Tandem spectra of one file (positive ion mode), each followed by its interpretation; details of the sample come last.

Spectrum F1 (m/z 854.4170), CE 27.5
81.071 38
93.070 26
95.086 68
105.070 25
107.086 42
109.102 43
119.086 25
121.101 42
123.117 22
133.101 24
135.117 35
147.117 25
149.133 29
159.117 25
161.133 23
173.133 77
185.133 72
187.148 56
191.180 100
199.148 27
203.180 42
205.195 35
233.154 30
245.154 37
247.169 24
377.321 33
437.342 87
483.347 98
C42H64NO17+; most likely C42H60O17 as [M+NH4]+. No structure assigned. Confidence 0.77.
Peak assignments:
  m/z 81.071 C6H9+
  m/z 93.070 C7H9+
  m/z 95.086 C7H11+
  m/z 105.070 C8H9+
  m/z 107.086 C8H11+
  m/z 109.102 C8H13+
  m/z 119.086 C9H11+
  m/z 121.101 C9H13+
  m/z 123.117 C9H15+
  m/z 133.101 C10H13+
  m/z 135.117 C10H15+
  m/z 147.117 C11H15+
  m/z 149.133 C11H17+
  m/z 159.117 C12H15+
  m/z 161.133 C12H17+
  m/z 173.133 C13H17+
  m/z 185.133 C14H17+
  m/z 187.148 C14H19+
  m/z 191.180 C14H23+
  m/z 199.148 C15H19+
  m/z 203.180 C15H23+
  m/z 205.195 C15H25+
  m/z 233.154 C15H21O2+
  m/z 245.154 C16H21O2+
  m/z 247.169 C16H23O2+
  m/z 377.321 C28H41+
  m/z 437.342 C30H45O2+
  m/z 483.347 C31H47O4+

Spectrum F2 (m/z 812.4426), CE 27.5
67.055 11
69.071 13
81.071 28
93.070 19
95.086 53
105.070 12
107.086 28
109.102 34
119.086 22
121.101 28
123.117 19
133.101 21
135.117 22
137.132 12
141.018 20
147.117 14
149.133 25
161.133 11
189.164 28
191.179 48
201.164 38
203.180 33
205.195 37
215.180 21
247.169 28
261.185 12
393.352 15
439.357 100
[M+NH4]+ of C41H62O15; a weak lead is Betavulgaroside IV, CC1(C)CCC2(C(=O)O)CCC3(C)C(=CCC4C5(C)CCC(OC6OC(C(=O)O)C(O)C(OC(OCC(=O)O)C(O)C(=O)O)C6O)C(C)(C)C5CCC43C)C2C1 or something close to it. Confidence 0.51.
Peak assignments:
  m/z 67.055 C5H7+
  m/z 69.071 C5H9+
  m/z 81.071 C6H9+
  m/z 93.070 C7H9+
  m/z 95.086 C7H11+
  m/z 105.070 C8H9+
  m/z 107.086 C8H11+
  m/z 109.102 C8H13+
  m/z 119.086 C9H11+
  m/z 121.101 C9H13+
  m/z 123.117 C9H15+
  m/z 133.101 C10H13+
  m/z 135.117 C10H15+
  m/z 137.132 C10H17+
  m/z 141.018 C6H5O4+
  m/z 147.117 C11H15+
  m/z 149.133 C11H17+
  m/z 161.133 C12H17+
  m/z 189.164 C14H21+
  m/z 191.179 C14H23+
  m/z 201.164 C15H21+
  m/z 203.180 C15H23+
  m/z 205.195 C15H25+
  m/z 215.180 C16H23+
  m/z 247.169 C16H23O2+
  m/z 261.185 C17H25O2+
  m/z 393.352 C29H45+
  m/z 439.357 C30H47O2+
Structure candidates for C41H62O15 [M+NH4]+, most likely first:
  Betavulgaroside IV, CC1(C)CCC2(C(=O)O)CCC3(C)C(=CCC4C5(C)CCC(OC6OC(C(=O)O)C(O)C(OC(OCC(=O)O)C(O)C(=O)O)C6O)C(C)(C)C5CCC43C)C2C1: 43%
  CC1C(OC2OC(C(=O)O)C(O)C(O)C2OC2OC(C(=O)O)C(O)C(O)C2O)CCC2(C)C1CCC1(C)C2CC=C2C3CC(C)(C(=O)O)CCC3(C)CCC21C: 7%
  something else: 50%

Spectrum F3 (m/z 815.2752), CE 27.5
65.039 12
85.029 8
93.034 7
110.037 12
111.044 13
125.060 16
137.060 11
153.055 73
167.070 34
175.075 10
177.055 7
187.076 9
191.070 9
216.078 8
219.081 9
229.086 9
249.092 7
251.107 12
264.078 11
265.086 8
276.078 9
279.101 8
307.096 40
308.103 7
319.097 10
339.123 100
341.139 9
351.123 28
Ion formula probably C40H47O18+. Confidence 0.59.
Peak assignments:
  m/z 65.039 C5H5+
  m/z 85.029 C4H5O2+
  m/z 93.034 C6H5O+
  m/z 110.037 C6H6O2+•
  m/z 111.044 C6H7O2+
  m/z 125.060 C7H9O2+
  m/z 137.060 C8H9O2+
  m/z 153.055 C8H9O3+
  m/z 167.070 C9H11O3+
  m/z 175.075 C11H11O2+
  m/z 177.055 C10H9O3+
  m/z 187.076 C12H11O2+
  m/z 191.070 C11H11O3+
  m/z 219.081 C16H11O+
  m/z 229.086 C14H13O3+
  m/z 249.092 C17H13O2+
  m/z 251.107 C17H15O2+
  m/z 264.078 C17H12O3+•
  m/z 265.086 C17H13O3+
  m/z 307.096 C19H15O4+
  m/z 319.097 C20H15O4+
  m/z 339.123 C20H19O5+
  m/z 341.139 C20H21O5+
  m/z 351.123 C21H19O5+

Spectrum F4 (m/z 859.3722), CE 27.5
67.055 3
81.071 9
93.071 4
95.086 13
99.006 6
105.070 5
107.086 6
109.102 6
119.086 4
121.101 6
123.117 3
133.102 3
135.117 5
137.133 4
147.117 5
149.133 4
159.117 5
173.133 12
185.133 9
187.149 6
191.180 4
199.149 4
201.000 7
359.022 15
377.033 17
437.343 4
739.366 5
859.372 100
By mass alone: 173.133 C13H17+, 159.117 C12H15+, 149.133 C11H17+, 147.117 C11H15+, 137.133 C10H17+, 135.117 C10H15+, 133.102 C10H13+, 123.117 C9H15+, 121.101 C9H13+, 119.086 C9H11+, 109.102 C8H13+, 107.086 C8H11+, 105.070 C8H9+, 95.086 C7H11+, 93.071 C7H9+.

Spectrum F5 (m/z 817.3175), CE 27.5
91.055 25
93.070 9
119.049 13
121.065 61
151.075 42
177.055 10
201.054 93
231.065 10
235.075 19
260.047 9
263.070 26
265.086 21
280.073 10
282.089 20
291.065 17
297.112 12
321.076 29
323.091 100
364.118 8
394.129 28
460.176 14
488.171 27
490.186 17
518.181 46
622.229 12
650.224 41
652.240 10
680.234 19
By mass alone: 121.065 C8H9O+, 93.070 C7H9+, 91.055 C7H7+.

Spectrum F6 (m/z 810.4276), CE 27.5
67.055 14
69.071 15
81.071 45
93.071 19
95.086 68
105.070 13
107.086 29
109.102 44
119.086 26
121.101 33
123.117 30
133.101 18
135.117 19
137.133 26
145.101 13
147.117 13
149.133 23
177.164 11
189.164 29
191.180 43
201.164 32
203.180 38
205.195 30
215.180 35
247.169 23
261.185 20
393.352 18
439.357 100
Ion formula probably C41H64NO15+. Confidence 0.70.
Peak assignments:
  m/z 67.055 C5H7+
  m/z 69.071 C5H9+
  m/z 81.071 C6H9+
  m/z 93.071 C7H9+
  m/z 95.086 C7H11+
  m/z 105.070 C8H9+
  m/z 107.086 C8H11+
  m/z 109.102 C8H13+
  m/z 119.086 C9H11+
  m/z 121.101 C9H13+
  m/z 123.117 C9H15+
  m/z 133.101 C10H13+
  m/z 135.117 C10H15+
  m/z 137.133 C10H17+
  m/z 145.101 C11H13+
  m/z 147.117 C11H15+
  m/z 149.133 C11H17+
  m/z 177.164 C13H21+
  m/z 189.164 C14H21+
  m/z 191.180 C14H23+
  m/z 201.164 C15H21+
  m/z 203.180 C15H23+
  m/z 205.195 C15H25+
  m/z 215.180 C16H23+
  m/z 247.169 C16H23O2+
  m/z 261.185 C17H25O2+
  m/z 393.352 C29H45+
  m/z 439.357 C30H47O2+
Structure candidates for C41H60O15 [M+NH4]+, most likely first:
  Betavulgaroside II, CC1(C)CCC2(C(=O)O)CCC3(C)C(=CCC4C5(C)CCC(OC6OC(C(=O)O)C7OC(O)(C(=O)O)C(OCC(=O)O)OC7C6O)C(C)(C)C5CCC43C)C2C1: 19%
  CC1(C)CCC2(C(=O)OC3OC(C(=O)O)C(O)C(O)C3O)CCC3(C)C(=CCC4C5(C)CCC(OC6OC(C(=O)O)C(=O)OC6O)C(C)(C)C5CCC43C)C2C1 (in silico): 4%
  something else: 77%

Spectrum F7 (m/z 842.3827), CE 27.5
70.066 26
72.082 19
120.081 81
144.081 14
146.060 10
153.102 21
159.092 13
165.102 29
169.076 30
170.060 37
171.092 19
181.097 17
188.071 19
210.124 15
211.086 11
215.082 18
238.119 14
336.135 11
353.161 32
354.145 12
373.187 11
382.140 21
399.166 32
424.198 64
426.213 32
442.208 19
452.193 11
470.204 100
Ion formula probably C42H52N9O10+. Confidence 0.70.
Peak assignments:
  m/z 70.066 C4H8N+
  m/z 72.082 C4H10N+
  m/z 120.081 C8H10N+
  m/z 144.081 C10H10N+
  m/z 146.060 C9H8NO+
  m/z 153.102 C8H13N2O+
  m/z 159.092 C10H11N2+
  m/z 165.102 C9H13N2O+
  m/z 169.076 C11H9N2+
  m/z 170.060 C11H8NO+
  m/z 171.092 C11H11N2+
  m/z 181.097 C9H13N2O2+
  m/z 188.071 C11H10NO2+
  m/z 210.124 C10H16N3O2+
  m/z 211.086 C13H11N2O+
  m/z 215.082 C12H11N2O2+
  m/z 238.119 C11H16N3O3+
  m/z 336.135 C19H18N3O3+
  m/z 382.140 C20H20N3O5+

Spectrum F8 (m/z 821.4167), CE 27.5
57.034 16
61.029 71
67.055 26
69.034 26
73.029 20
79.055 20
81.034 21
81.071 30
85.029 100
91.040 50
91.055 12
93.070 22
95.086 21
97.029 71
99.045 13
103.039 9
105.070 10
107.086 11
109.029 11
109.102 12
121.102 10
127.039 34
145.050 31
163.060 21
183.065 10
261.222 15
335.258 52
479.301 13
Ion formula probably C39H65O18+. Confidence 0.56.
Peak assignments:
  m/z 57.034 C3H5O+
  m/z 61.029 C2H5O2+
  m/z 67.055 C5H7+
  m/z 69.034 C4H5O+
  m/z 73.029 C3H5O2+
  m/z 79.055 C6H7+
  m/z 81.034 C5H5O+
  m/z 81.071 C6H9+
  m/z 85.029 C4H5O2+
  m/z 91.040 C3H7O3+
  m/z 91.055 C7H7+
  m/z 93.070 C7H9+
  m/z 95.086 C7H11+
  m/z 97.029 C5H5O2+
  m/z 99.045 C5H7O2+
  m/z 103.039 C4H7O3+
  m/z 105.070 C8H9+
  m/z 107.086 C8H11+
  m/z 109.029 C6H5O2+
  m/z 109.102 C8H13+
  m/z 121.102 C9H13+
  m/z 127.039 C6H7O3+
  m/z 145.050 C6H9O4+
  m/z 163.060 C6H11O5+
  m/z 183.065 C9H11O4+
  m/z 261.222 C18H29O+
  m/z 335.258 C21H35O3+
  m/z 479.301 C27H43O7+

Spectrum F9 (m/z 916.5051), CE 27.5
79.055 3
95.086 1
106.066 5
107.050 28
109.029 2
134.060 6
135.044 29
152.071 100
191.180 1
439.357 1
By mass alone: 152.071 C8H10NO2+, 107.050 C7H7O+, 106.066 C7H8N+.

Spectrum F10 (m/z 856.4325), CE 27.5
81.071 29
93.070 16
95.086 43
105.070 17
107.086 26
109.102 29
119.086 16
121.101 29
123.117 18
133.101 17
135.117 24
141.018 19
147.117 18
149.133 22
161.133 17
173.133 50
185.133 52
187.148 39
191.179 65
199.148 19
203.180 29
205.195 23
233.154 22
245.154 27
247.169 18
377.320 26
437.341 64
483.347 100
C42H66NO17+; most likely C42H62O17 as [M+NH4]+. No structure assigned. Confidence 0.77.
Peak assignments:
  m/z 81.071 C6H9+
  m/z 93.070 C7H9+
  m/z 95.086 C7H11+
  m/z 105.070 C8H9+
  m/z 107.086 C8H11+
  m/z 109.102 C8H13+
  m/z 119.086 C9H11+
  m/z 121.101 C9H13+
  m/z 123.117 C9H15+
  m/z 133.101 C10H13+
  m/z 135.117 C10H15+
  m/z 141.018 C6H5O4+
  m/z 147.117 C11H15+
  m/z 149.133 C11H17+
  m/z 161.133 C12H17+
  m/z 173.133 C13H17+
  m/z 185.133 C14H17+
  m/z 187.148 C14H19+
  m/z 191.179 C14H23+
  m/z 199.148 C15H19+
  m/z 203.180 C15H23+
  m/z 205.195 C15H25+
  m/z 233.154 C15H21O2+
  m/z 245.154 C16H21O2+
  m/z 247.169 C16H23O2+
  m/z 377.320 C28H41+
  m/z 437.341 C30H45O2+
  m/z 483.347 C31H47O4+

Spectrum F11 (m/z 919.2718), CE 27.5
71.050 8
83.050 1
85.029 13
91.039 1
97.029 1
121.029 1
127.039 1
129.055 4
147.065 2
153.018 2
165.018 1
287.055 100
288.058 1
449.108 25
C39H51O25+; most likely C39H50O25 as [M+H]+. No structure assigned. Confidence 0.96.
Peak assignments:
  m/z 71.050 C4H7O+
  m/z 85.029 C4H5O2+
  m/z 287.055 C15H11O6+
  m/z 449.108 C21H21O11+
Structure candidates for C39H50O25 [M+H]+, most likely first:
  CC1OC(Oc2cc(O)c3c(=O)c(OC4OC(CO)C(O)C(O)C4OC4OC(CO)C(O)C(O)C4OC4OC(CO)C(O)C(O)C4O)c(-c4ccc(O)cc4)oc3c2)C(O)C(O)C1O: 8%
  CC1OC(OCC2OC(Oc3c(-c4ccc(O)cc4)oc4cc(OC5OC(CO)C(O)C(O)C5O)cc(O)c4c3=O)C(O)C(OC3OC(CO)C(O)C(O)C3O)C2O)C(O)C(O)C1O: 4%
  something else: 88%

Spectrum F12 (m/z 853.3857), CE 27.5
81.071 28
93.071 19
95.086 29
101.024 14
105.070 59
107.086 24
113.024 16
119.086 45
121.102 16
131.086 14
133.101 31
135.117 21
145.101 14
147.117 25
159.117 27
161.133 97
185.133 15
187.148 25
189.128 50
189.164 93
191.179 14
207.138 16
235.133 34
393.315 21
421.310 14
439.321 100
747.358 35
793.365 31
Ion formula probably C42H61O18+. Confidence 0.80.
Peak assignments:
  m/z 81.071 C6H9+
  m/z 93.071 C7H9+
  m/z 95.086 C7H11+
  m/z 101.024 C4H5O3+
  m/z 105.070 C8H9+
  m/z 107.086 C8H11+
  m/z 113.024 C5H5O3+
  m/z 119.086 C9H11+
  m/z 121.102 C9H13+
  m/z 131.086 C10H11+
  m/z 133.101 C10H13+
  m/z 135.117 C10H15+
  m/z 145.101 C11H13+
  m/z 147.117 C11H15+
  m/z 159.117 C12H15+
  m/z 161.133 C12H17+
  m/z 185.133 C14H17+
  m/z 187.148 C14H19+
  m/z 189.128 C13H17O+
  m/z 189.164 C14H21+
  m/z 191.179 C14H23+
  m/z 207.138 C13H19O2+
  m/z 235.133 C14H19O3+
  m/z 393.315 C28H41O+
  m/z 421.310 C29H41O2+
  m/z 439.321 C29H43O3+
  m/z 747.358 C39H55O14+
  m/z 793.365 C40H57O16+

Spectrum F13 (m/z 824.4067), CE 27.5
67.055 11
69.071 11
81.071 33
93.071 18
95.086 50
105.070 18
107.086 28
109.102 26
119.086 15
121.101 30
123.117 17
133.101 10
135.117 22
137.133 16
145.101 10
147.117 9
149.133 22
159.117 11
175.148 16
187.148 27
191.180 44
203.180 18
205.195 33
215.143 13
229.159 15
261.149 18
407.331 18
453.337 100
Ion formula probably C41H62NO16+. Confidence 0.53.
Peak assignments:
  m/z 67.055 C5H7+
  m/z 69.071 C5H9+
  m/z 81.071 C6H9+
  m/z 93.071 C7H9+
  m/z 95.086 C7H11+
  m/z 105.070 C8H9+
  m/z 107.086 C8H11+
  m/z 109.102 C8H13+
  m/z 119.086 C9H11+
  m/z 121.101 C9H13+
  m/z 123.117 C9H15+
  m/z 133.101 C10H13+
  m/z 135.117 C10H15+
  m/z 137.133 C10H17+
  m/z 145.101 C11H13+
  m/z 147.117 C11H15+
  m/z 149.133 C11H17+
  m/z 159.117 C12H15+
  m/z 175.148 C13H19+
  m/z 187.148 C14H19+
  m/z 191.180 C14H23+
  m/z 203.180 C15H23+
  m/z 205.195 C15H25+
  m/z 215.143 C15H19O+
  m/z 229.159 C16H21O+
  m/z 261.149 C16H21O3+
  m/z 407.331 C29H43O+
  m/z 453.337 C30H45O3+

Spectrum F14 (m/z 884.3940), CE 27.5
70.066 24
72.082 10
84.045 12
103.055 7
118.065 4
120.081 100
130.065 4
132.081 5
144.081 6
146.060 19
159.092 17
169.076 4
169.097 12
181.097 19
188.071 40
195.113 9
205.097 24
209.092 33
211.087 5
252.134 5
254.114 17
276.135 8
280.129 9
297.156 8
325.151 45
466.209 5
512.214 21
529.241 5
Ion formula probably C44H54N9O11+. Confidence 0.65.
Peak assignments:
  m/z 70.066 C4H8N+
  m/z 72.082 C4H10N+
  m/z 84.045 C4H6NO+
  m/z 103.055 C8H7+
  m/z 118.065 C8H8N+
  m/z 120.081 C8H10N+
  m/z 132.081 C9H10N+
  m/z 144.081 C10H10N+
  m/z 146.060 C9H8NO+
  m/z 159.092 C10H11N2+
  m/z 169.097 C8H13N2O2+
  m/z 181.097 C9H13N2O2+
  m/z 188.071 C11H10NO2+
  m/z 195.113 C10H15N2O2+
  m/z 205.097 C11H13N2O2+
  m/z 209.092 C10H13N2O3+
  m/z 211.087 C13H11N2O+
  m/z 252.134 C12H18N3O3+
  m/z 254.114 C11H16N3O4+
  m/z 276.135 C14H18N3O3+
  m/z 280.129 C13H18N3O4+
  m/z 297.156 C13H21N4O4+

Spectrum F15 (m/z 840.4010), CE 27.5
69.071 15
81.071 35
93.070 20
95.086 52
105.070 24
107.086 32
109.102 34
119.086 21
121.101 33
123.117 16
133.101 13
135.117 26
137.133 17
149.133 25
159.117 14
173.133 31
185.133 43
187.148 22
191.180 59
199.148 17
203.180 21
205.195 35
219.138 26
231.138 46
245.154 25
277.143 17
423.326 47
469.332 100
Ion formula probably C41H62NO17+. Confidence 0.67.
Peak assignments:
  m/z 69.071 C5H9+
  m/z 81.071 C6H9+
  m/z 93.070 C7H9+
  m/z 95.086 C7H11+
  m/z 105.070 C8H9+
  m/z 107.086 C8H11+
  m/z 109.102 C8H13+
  m/z 119.086 C9H11+
  m/z 121.101 C9H13+
  m/z 123.117 C9H15+
  m/z 133.101 C10H13+
  m/z 135.117 C10H15+
  m/z 137.133 C10H17+
  m/z 149.133 C11H17+
  m/z 159.117 C12H15+
  m/z 173.133 C13H17+
  m/z 185.133 C14H17+
  m/z 187.148 C14H19+
  m/z 191.180 C14H23+
  m/z 199.148 C15H19+
  m/z 203.180 C15H23+
  m/z 205.195 C15H25+
  m/z 219.138 C14H19O2+
  m/z 231.138 C15H19O2+
  m/z 245.154 C16H21O2+
  m/z 277.143 C16H21O4+
  m/z 423.326 C29H43O2+
  m/z 469.332 C30H45O4+

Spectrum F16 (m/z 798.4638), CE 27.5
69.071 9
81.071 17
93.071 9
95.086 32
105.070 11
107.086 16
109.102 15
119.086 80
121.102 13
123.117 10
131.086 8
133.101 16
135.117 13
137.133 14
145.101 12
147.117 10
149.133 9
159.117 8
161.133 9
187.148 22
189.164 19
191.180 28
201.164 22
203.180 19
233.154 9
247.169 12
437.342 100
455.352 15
[M+NH4]+ of C41H64O14; probably CC1(C)CCC2(C(=O)O)CCC3(C)C(=CCC4C5(C)CCC(OC6OC(C(=O)O)C(OC7OCC(O)C(O)C7O)C(O)C6O)C(C)(C)C5CCC43C)C2C1O or a near isomer. Confidence 0.83.
Peak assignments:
  m/z 69.071 C5H9+
  m/z 81.071 C6H9+
  m/z 93.071 C7H9+
  m/z 95.086 C7H11+
  m/z 105.070 C8H9+
  m/z 107.086 C8H11+
  m/z 109.102 C8H13+
  m/z 119.086 C9H11+
  m/z 121.102 C9H13+
  m/z 123.117 C9H15+
  m/z 131.086 C10H11+
  m/z 133.101 C10H13+
  m/z 135.117 C10H15+
  m/z 137.133 C10H17+
  m/z 145.101 C11H13+
  m/z 147.117 C11H15+
  m/z 149.133 C11H17+
  m/z 159.117 C12H15+
  m/z 161.133 C12H17+
  m/z 187.148 C14H19+
  m/z 189.164 C14H21+
  m/z 191.180 C14H23+
  m/z 201.164 C15H21+
  m/z 203.180 C15H23+
  m/z 233.154 C15H21O2+
  m/z 247.169 C16H23O2+
  m/z 437.342 C30H45O2+
  m/z 455.352 C30H47O3+
Structure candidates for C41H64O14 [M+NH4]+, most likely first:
  CC1(C)CCC2(C(=O)O)C(O)CC3(C)C(=CCC4C5(C)CCC(OC6OC(C(=O)O)C(OC7OCC(O)C(O)C7O)C(O)C6O)C(C)(C)C5CCC43C)C2C1: 24%
  Scoparianoside A, CC1(C)CC(O)C2(C(=O)O)CCC3(C)C(=CCC4C5(C)CCC(OC6OC(C(=O)O)C(O)C(OC7OCC(O)C(O)C7O)C6O)C(C)(C)C5CCC43C)C2C1: 8%
  CC1(C)CCC2(C(=O)O)CCC3(C)C(=CCC4C5(C)CCC(OC6OC(C(=O)O)C(OC7OCC(O)C(O)C7O)C(O)C6O)C(C)(C)C5CCC43C)C2C1O: 7%
  CC1(C)CC(O)C2(C(=O)O)CCC3(C)C(=CCC4C5(C)CCC(OC6OC(C(=O)O)C(OC7OCC(O)C(O)C7O)C(O)C6O)C(C)(C)C5CCC43C)C2C1: 5%
  something else: 56%

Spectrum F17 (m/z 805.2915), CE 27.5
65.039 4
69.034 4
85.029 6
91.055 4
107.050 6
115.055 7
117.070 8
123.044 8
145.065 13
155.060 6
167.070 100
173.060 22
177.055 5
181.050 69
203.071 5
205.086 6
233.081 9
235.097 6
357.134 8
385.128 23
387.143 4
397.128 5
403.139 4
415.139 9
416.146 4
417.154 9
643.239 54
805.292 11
C39H49O18+; most likely C39H48O18 as [M+H]+. No structure assigned. Confidence 0.83.
Peak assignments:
  m/z 65.039 C5H5+
  m/z 69.034 C4H5O+
  m/z 85.029 C4H5O2+
  m/z 91.055 C7H7+
  m/z 107.050 C7H7O+
  m/z 115.055 C9H7+
  m/z 117.070 C9H9+
  m/z 123.044 C7H7O2+
  m/z 145.065 C10H9O+
  m/z 167.070 C9H11O3+
  m/z 173.060 C11H9O2+
  m/z 177.055 C10H9O3+
  m/z 181.050 C9H9O4+
  m/z 203.071 C12H11O3+
  m/z 205.086 C12H13O3+
  m/z 233.081 C13H13O4+
  m/z 235.097 C13H15O4+
  m/z 357.134 C20H21O6+
  m/z 385.128 C21H21O7+
  m/z 397.128 C22H21O7+
  m/z 403.139 C21H23O8+
  m/z 415.139 C22H23O8+
  m/z 417.154 C22H25O8+
  m/z 643.239 C33H39O13+
  m/z 805.292 C39H49O18+ precursor

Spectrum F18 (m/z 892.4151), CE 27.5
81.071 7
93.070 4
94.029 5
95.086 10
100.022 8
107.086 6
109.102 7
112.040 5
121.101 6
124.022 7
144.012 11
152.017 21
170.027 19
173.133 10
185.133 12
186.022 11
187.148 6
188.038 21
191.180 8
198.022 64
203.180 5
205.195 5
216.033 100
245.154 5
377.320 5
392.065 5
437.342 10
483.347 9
By mass alone: 173.133 C13H17+, 121.101 C9H13+, 112.040 C5H6NO2+, 109.102 C8H13+, 107.086 C8H11+, 95.086 C7H11+, 94.029 C5H4NO+, 81.071 C6H9+.

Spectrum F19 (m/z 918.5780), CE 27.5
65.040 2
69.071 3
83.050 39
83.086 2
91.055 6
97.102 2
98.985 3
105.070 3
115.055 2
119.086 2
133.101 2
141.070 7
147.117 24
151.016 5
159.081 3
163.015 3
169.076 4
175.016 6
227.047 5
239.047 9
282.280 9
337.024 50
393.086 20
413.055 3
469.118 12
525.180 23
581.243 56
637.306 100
By mass alone: 147.117 C11H15+, 141.070 C11H9+, 91.055 C7H7+.

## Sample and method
Species named by the depositors: Bassia scoparia
Instrument: Q Exactive
Study: Reference metabolome of Bassia scoparia, several tissues, redundant spectra removed
